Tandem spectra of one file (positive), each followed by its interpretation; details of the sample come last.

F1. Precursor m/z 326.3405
{"peaks": [[284.292,100,"C18H38NO+ loss of C3H6"],[285.295,20],[324.318,5],[95.087,4],[282.314,4,"C19H40N+ loss of C2H4O"]]}
-> Composition C21H44NO+; not identified further. This scan alone may not settle the call. Confidence 0.91. RT 8.5 min.
Possible structures for C21H43NO [M+H]+ (probability): N-propan-2-yloctadecanamide, CCCCCCCCCCCCCCCCCC(=O)NC(C)C (10%) | 16-methyl-N-propan-2-ylheptadecanamide, CC(C)CCCCCCCCCCCCCCC(=O)NC(C)C (5%) | none of these (85%)

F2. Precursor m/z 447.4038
{"peaks": [[447.402,100,"precursor"],[89.061,89],[195.123,63,"C8H19O5+"],[133.086,52],[311.296,38],[177.110,14],[85.102,12,"C6H13+"],[107.069,11,"C4H11O3+"],[151.099,6],[196.123,6],[86.104,5],[341.339,5,"C22H45O2+"],[83.086,4,"C6H11+"],[312.296,4]]}
-> Tentatively 2-[2-[2-(2-octadecoxyethoxy)ethoxy]ethoxy]ethanol, CCCCCCCCCCCCCCCCCCOCCOCCOCCOCCO or a related isomer (C26H54O5, [M+H]+). Confidence 0.67. RT 8.6 min.
Possible structures for C26H54O5 [M+H]+ (probability): 2-[2-[2-(2-octadecoxyethoxy)ethoxy]ethoxy]ethanol, CCCCCCCCCCCCCCCCCCOCCOCCOCCOCCO (67%) | none of these (33%)

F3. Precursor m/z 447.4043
{"peaks": [[447.404,100,"precursor"],[89.060,57],[195.122,50,"C8H19O5+"],[133.086,30],[311.292,18],[177.111,15],[107.070,12,"C4H11O3+"],[85.098,8],[445.241,8],[151.094,8],[341.343,7,"C22H45O2+"],[99.115,6,"C7H15+"],[184.210,5],[127.146,5]]}
-> Tentatively 2-[2-[2-(2-octadecoxyethoxy)ethoxy]ethoxy]ethanol, CCCCCCCCCCCCCCCCCCOCCOCCOCCOCCO or a related isomer (C26H54O5, [M+H]+). Confidence 0.66. RT 8.6 min.
Possible structures for C26H54O5 [M+H]+ (probability): 2-[2-[2-(2-octadecoxyethoxy)ethoxy]ethoxy]ethanol, CCCCCCCCCCCCCCCCCCOCCOCCOCCOCCO (66%) | none of these (34%)

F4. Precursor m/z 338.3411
{"peaks": [[338.341,100,"precursor"],[282.276,14,"C18H36NO+ loss of C4H8"],[321.316,10,"C22H41O+ loss of NH3"],[100.075,3,"C5H10NO+"],[83.085,3,"C6H11+"],[135.113,3],[322.318,2],[86.102,2],[93.068,2],[177.159,2],[97.099,2,"C7H13+"],[282.319,2],[193.194,2,"C14H25+"],[100.062,2]]}
-> A weak lead: FA 22:1 amide, C22H43NO, [M+H]+. Confidence 0.56. RT 8.4 min.

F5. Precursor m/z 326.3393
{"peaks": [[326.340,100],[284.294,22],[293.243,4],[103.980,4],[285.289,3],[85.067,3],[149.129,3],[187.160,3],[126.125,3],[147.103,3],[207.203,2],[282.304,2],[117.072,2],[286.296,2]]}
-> Ion formula probably C21H44NO+. This scan alone may not settle the call. RT 8.5 min.

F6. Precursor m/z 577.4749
{"peaks": [[339.326,100,"C22H43O2+"],[559.470,36,"C36H63O4+ loss of H2O"],[405.372,19,"C27H49O2+"],[340.327,17],[557.454,16],[279.231,16,"C18H31O2+"],[577.477,13,"precursor"],[560.477,13],[435.352,11],[449.365,11,"C28H49O4+"],[561.483,11],[575.468,10],[109.103,8],[477.396,8,"C30H53O4+"]]}
-> Ion formula probably C36H65O5+. This scan alone may not settle the call. Confidence 0.68. RT 8.7 min.

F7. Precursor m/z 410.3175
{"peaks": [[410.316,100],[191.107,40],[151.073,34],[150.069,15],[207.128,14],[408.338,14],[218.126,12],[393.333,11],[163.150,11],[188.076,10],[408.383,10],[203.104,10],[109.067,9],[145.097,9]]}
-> Unknown. RT 8.5 min.

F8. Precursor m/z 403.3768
{"peaks": [[151.095,100,"C6H15O4+"],[89.059,72],[403.378,52,"precursor"],[133.086,49],[85.104,21],[113.134,15,"C8H17+"],[385.344,11],[152.096,10],[307.263,8],[99.117,7,"C7H15+"],[134.090,7],[127.143,6],[97.109,5],[90.064,5]]}
-> Tentatively 2-[2-(2-octadecoxyethoxy)ethoxy]ethanol, CCCCCCCCCCCCCCCCCCOCCOCCOCCO or a related isomer (C24H50O4, [M+H]+). Confidence 0.64. RT 8.6 min.
Possible structures for C24H50O4 [M+H]+ (probability): 2-[2-(2-octadecoxyethoxy)ethoxy]ethanol, CCCCCCCCCCCCCCCCCCOCCOCCOCCO (64%) | none of these (36%)

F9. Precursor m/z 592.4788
{"peaks": [[227.199,100,"C14H27O2+"],[199.168,97,"C12H23O2+"],[592.477,46,"precursor"],[200.173,14],[228.202,14],[255.232,9,"C16H31O2+"],[171.136,8,"C10H19O2+"],[575.451,4],[310.310,3],[256.236,3]]}
-> Ion formula probably C32H66NO8+. Another ion of the same compound would help confirm this. Confidence 0.83. RT 8.7 min.

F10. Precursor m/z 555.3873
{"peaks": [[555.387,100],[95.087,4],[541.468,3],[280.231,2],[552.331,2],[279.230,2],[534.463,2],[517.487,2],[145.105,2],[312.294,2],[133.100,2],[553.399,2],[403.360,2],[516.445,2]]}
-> Composition C29H56NaO8+; not identified further. Another ion of the same compound would help confirm this. RT 8.6 min.

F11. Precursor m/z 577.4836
{"peaks": [[559.470,100,"C36H63O4+ loss of H2O"],[560.476,44],[557.456,31],[227.198,21,"C14H27O2+"],[577.480,21,"precursor"],[391.352,20,"C26H47O2+"],[561.487,17],[477.393,15,"C30H53O4+"],[558.459,15],[475.381,15,"C30H51O4+"],[265.216,11,"C17H29O2+"],[293.245,10,"C19H33O2+"],[109.103,10],[575.472,9]]}
-> Composition C36H65O5+; not identified further. This scan alone may not settle the call. Confidence 0.90. RT 8.6 min.

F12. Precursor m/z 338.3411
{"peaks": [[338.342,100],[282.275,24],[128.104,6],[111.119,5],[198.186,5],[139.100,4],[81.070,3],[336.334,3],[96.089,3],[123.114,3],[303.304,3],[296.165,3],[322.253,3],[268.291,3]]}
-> Composition C22H44NO+; not identified further. This scan alone may not settle the call. RT 8.4 min.

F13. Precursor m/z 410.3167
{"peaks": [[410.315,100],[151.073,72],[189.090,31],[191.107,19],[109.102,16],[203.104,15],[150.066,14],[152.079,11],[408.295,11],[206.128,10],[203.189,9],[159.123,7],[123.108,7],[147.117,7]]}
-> By mass alone: 109.102 C8H13+. RT 8.5 min.

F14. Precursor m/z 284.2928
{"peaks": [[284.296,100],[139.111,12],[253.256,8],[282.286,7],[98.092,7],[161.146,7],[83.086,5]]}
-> Composition C18H38NO+; not identified further. This scan alone may not settle the call. RT 8.3 min.

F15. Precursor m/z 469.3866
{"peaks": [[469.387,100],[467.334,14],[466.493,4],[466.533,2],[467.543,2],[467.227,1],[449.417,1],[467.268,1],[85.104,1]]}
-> Ion formula probably C26H54NaO5+. Another ion of the same compound would help confirm this. RT 8.5 min.

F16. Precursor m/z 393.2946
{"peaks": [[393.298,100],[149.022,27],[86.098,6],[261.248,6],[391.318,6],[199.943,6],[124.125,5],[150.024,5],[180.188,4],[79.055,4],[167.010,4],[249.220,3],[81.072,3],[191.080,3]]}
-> By mass alone: 86.098 C5H12N+, 79.055 C6H7+. RT 8.4 min.

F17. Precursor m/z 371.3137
{"peaks": [[129.054,100,"C6H9O3+"],[147.063,50,"C6H11O4+"],[369.308,17],[111.043,13,"C6H7O2+"],[101.059,13,"C5H9O2+"],[130.056,8],[113.132,8,"C8H17+"],[259.188,6,"C14H27O4+"],[371.317,6,"precursor"],[91.061,6],[109.108,5],[83.049,5,"C5H7O+"],[97.102,4,"C7H13+"],[241.165,4]]}
-> Tentatively Di(2-ethylhexyl) adipate, CCCCC(CC)COC(=O)CCCCC(=O)OCC(CC)CCCC (C22H42O4, [M+H]+). Confidence 0.69. RT 8.4 min.
Possible structures for C22H42O4 [M+H]+ (probability): Di(2-ethylhexyl) adipate, CCCCC(CC)COC(=O)CCCCC(=O)OCC(CC)CCCC (69%) | bis(2,2,4-trimethylpentyl) hexanedioate, CC(C)CC(C)(C)COC(=O)CCCCC(=O)OCC(C)(C)CC(C)C (5%) | Dioctyl adipate, CCCCCCCCOC(=O)CCCCC(=O)OCCCCCCCC (4%) | none of these (22%)

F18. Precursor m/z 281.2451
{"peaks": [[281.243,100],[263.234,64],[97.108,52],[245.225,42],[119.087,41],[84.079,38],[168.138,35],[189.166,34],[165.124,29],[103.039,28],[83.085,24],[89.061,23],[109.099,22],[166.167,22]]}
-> Mass differences fit H2O to 263.234, 2 H2O to 245.225. By mass alone: 83.085 C6H11+. RT 8.5 min.

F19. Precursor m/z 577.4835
{"peaks": [[559.472,100,"C36H63O4+ loss of H2O"],[560.475,44],[577.483,27,"precursor"],[557.452,24],[279.230,22,"C18H31O2+"],[575.466,18],[561.497,17],[391.356,14,"C26H47O2+"],[558.461,13],[121.100,12,"C9H13+"],[541.461,11,"C36H61O3+ loss of 2 H2O"],[405.367,11],[477.398,11,"C30H53O4+"],[539.449,11]]}
-> Ion formula probably C36H65O5+. This scan alone may not settle the call. Confidence 0.89. RT 8.6 min.

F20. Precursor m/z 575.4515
{"peaks": [[227.200,100,"C14H27O2+"],[199.168,94,"C12H23O2+"],[559.473,22],[200.171,16],[228.204,14],[557.454,11],[560.471,7],[558.463,5],[95.085,4,"C7H11+"],[541.466,4],[123.116,4,"C9H15+"],[279.228,4],[573.461,4],[435.344,4]]}
-> Ion formula probably C32H63O8+. This scan alone may not settle the call. Confidence 0.79. RT 8.7 min.
Possible structures for C32H62O8 [M+H]+ (probability): CCCCCCCCCCCC(=O)OCCOCCOCCOCCOCCOC(=O)CCCCCCCCC (10%) | none of these (90%)

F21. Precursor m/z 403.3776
{"peaks": [[151.096,100,"C6H15O4+"],[89.060,64],[133.084,31],[403.375,26,"precursor"],[152.100,8],[83.086,8,"C6H11+"],[113.135,8],[85.105,6],[134.088,6],[97.103,5,"C7H13+"],[145.098,5],[212.867,4],[254.306,4],[141.169,3]]}
-> Tentatively 2-[2-(2-octadecoxyethoxy)ethoxy]ethanol, CCCCCCCCCCCCCCCCCCOCCOCCOCCO or a related isomer (C24H50O4, [M+H]+). Confidence 0.64. RT 8.6 min.
Possible structures for C24H50O4 [M+H]+ (probability): 2-[2-(2-octadecoxyethoxy)ethoxy]ethanol, CCCCCCCCCCCCCCCCCCOCCOCCOCCO (64%) | none of these (36%)

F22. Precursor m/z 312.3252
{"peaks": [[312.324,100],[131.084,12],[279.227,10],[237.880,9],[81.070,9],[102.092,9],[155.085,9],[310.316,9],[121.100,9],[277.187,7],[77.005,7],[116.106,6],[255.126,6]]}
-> Composition C20H42NO+; not identified further. This scan alone may not settle the call. RT 8.3 min.

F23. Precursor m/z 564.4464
{"peaks": [[311.294,100,"C20H39O2+"],[564.445,26,"precursor"],[561.485,15],[227.197,12],[562.494,12],[312.298,11],[131.070,9,"C6H11O3+"],[103.040,6,"C4H7O3+"],[561.317,5],[545.485,5],[299.305,5],[541.377,4],[282.283,4],[83.085,4]]}
-> C30H62NO8+; most likely C30H58O8 as [M+NH4]+. No structure assigned. This scan alone may not settle the call. Confidence 0.79. RT 8.7 min.
Possible structures for C30H58O8 [M+NH4]+ (probability): CCCCCCCCCCCCCCCCCC(=O)OCCOCCOCCOCCOCCC(=O)OC (33%) | CCCCCCCCCCCCCCCCCC(=O)OCCOCCOCCOCCOCCOC(C)=O (8%) | none of these (59%)

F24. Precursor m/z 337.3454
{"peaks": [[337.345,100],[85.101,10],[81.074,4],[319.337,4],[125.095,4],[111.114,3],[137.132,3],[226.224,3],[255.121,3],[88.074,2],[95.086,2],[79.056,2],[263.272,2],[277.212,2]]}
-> Composition C23H45O+; not identified further. This scan alone may not settle the call. RT 8.7 min.

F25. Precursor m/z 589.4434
{"peaks": [[115.113,100,"C7H15O+"],[175.135,84],[117.090,78,"C6H13O2+"],[173.154,67,"C10H21O2+"],[339.327,42,"C22H43O2+"],[233.174,39,"C12H25O4+"],[310.305,27],[81.069,24,"C6H9+"],[123.117,18,"C9H15+"],[291.210,18,"C22H27+"],[87.042,18],[586.468,17],[587.496,17],[101.095,17,"C6H13O+"]]}
-> Ion formula probably C36H61O6+. This scan alone may not settle the call. Confidence 0.77. RT 8.7 min.

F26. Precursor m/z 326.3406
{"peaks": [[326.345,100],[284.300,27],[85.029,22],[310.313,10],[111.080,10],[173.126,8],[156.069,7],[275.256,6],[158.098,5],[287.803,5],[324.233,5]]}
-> Ion formula probably C21H44NO+. This scan alone may not settle the call. RT 8.3 min.

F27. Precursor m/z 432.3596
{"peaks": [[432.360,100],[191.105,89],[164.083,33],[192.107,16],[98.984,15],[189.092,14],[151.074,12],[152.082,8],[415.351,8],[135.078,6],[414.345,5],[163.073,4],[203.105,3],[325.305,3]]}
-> Formula candidates: C24H51NO3P+, score 0.18. RT 8.5 min.

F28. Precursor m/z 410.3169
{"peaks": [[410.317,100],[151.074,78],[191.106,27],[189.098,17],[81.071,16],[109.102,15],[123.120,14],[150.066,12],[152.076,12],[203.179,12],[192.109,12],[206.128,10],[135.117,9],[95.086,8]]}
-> By mass alone: 135.117 C10H15+, 109.102 C8H13+, 95.086 C7H11+, 81.071 C6H9+. RT 8.5 min.

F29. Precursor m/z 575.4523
{"peaks": [[199.168,100,"C12H23O2+"],[227.199,95,"C14H27O2+"],[228.204,15],[255.231,13,"C16H31O2+"],[171.137,12,"C10H19O2+"],[559.472,11],[200.172,11],[557.452,5],[279.232,4],[560.477,3]]}
-> [M+H]+ of C32H62O8; probably CCCCCCCCCCCC(=O)OCCOCCOCCOCCOCCOC(=O)CCCCCCCCC or a near isomer. Confidence 0.70. RT 8.7 min.
Possible structures for C32H62O8 [M+H]+ (probability): CCCCCCCCCCCC(=O)OCCOCCOCCOCCOCCOC(=O)CCCCCCCCC (70%) | none of these (30%)

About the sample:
Species: Homo sapiens
Instrument: maXis
Preparation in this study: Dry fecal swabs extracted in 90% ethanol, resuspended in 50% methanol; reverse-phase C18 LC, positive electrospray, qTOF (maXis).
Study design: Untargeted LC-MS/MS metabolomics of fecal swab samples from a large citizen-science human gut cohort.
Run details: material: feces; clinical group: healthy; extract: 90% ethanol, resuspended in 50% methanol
Data set: AmericanGut3K dataset
Tags: Fecal
